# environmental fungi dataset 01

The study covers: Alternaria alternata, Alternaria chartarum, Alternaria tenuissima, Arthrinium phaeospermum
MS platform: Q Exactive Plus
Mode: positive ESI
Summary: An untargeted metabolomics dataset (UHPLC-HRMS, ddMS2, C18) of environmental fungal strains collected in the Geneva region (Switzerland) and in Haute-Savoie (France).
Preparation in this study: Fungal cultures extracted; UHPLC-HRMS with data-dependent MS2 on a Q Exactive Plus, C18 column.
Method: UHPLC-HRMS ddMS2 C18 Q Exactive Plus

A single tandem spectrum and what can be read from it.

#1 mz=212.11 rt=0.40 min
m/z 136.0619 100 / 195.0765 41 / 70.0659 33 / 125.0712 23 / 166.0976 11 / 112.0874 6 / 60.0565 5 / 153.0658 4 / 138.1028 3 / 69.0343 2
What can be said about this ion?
No formula scored well. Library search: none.
